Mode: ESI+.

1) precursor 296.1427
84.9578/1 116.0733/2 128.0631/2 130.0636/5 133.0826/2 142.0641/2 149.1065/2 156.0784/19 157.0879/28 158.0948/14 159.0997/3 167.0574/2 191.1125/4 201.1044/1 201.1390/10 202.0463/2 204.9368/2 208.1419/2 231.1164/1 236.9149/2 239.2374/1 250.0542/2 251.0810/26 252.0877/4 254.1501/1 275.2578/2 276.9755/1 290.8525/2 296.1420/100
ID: Composition C14H22N3O2S+; not identified further. This scan alone may not settle the call. RT 2.1 min.

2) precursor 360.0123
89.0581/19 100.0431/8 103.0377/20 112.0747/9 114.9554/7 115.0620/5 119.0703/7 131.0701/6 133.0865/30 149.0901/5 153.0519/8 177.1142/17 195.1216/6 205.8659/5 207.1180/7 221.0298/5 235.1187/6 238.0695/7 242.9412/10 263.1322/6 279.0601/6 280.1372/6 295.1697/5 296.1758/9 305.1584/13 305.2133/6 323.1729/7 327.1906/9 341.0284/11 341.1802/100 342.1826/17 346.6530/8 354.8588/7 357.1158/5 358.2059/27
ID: Fragments with one fitting formula: 131.0701 C6H11O3+, 119.0703 C5H11O3+, 103.0377 C4H7O3+. RT 2.4 min.

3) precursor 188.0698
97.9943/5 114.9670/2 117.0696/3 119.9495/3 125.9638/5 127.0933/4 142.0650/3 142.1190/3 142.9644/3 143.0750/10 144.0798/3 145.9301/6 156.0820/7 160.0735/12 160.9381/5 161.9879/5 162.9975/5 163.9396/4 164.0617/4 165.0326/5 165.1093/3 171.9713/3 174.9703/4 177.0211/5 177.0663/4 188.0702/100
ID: Best ion formula, uncertain: C11H10NO2+. The call may need more than this one scan. RT 2.7 min.

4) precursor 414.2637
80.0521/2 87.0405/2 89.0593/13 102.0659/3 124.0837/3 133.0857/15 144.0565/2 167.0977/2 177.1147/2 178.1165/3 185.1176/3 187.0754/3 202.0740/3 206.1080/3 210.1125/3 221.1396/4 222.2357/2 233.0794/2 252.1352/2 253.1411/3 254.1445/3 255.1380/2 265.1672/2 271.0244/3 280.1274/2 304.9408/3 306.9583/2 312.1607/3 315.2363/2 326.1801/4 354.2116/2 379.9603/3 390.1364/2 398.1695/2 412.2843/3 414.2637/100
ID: Best ion formula, uncertain: C25H36NO4+. RT 3.3 min.

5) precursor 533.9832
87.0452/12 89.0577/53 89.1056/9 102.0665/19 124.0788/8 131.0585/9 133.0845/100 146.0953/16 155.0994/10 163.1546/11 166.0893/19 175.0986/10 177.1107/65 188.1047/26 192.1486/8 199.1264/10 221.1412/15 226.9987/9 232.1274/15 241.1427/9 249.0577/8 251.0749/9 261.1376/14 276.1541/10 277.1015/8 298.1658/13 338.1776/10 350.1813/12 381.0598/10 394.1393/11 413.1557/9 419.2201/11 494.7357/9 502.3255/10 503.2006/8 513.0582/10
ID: Fragments with one fitting formula: 163.1546 C6H19N4O+, 146.0953 C10H12N+. RT 3.8 min.

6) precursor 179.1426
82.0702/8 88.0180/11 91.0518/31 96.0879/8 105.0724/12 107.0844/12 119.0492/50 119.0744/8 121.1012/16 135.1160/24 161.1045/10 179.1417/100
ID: Ion C12H19O+, likely [M+H]+ of C12H18O; structure open. RT 4.5 min.

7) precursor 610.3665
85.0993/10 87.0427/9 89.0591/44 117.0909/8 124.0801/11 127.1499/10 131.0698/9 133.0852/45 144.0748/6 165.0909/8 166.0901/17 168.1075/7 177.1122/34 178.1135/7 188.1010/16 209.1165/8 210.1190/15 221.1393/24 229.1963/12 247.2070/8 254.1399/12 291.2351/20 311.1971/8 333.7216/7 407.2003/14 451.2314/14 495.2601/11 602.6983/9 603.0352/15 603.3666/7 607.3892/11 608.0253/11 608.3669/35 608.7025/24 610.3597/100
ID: Fragments with one fitting formula: 165.0909 C10H13O2+, 131.0698 C6H11O3+, 117.0909 C6H13O2+, 89.0591 C4H9O2+, 87.0427 C4H7O2+. RT 6.2 min.

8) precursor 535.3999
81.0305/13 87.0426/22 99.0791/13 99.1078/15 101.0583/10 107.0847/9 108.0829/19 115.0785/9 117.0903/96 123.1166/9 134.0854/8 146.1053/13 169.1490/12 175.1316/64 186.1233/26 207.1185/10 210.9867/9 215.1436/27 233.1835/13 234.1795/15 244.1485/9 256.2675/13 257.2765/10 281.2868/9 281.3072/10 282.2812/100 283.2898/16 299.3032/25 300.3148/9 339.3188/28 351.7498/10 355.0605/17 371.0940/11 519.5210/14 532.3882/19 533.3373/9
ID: Best ion formula, uncertain: C32H55O6+. Much of the strong signal is not assigned to this ion. RT 8.7 min.

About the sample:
Organism: Homo sapiens
Acquired on: maXis impact HD
This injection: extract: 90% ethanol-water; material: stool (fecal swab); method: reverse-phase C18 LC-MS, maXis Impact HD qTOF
Title: American Gut Phase 1 - Metabolomics
Tags: human, stool, fecal, metabolome
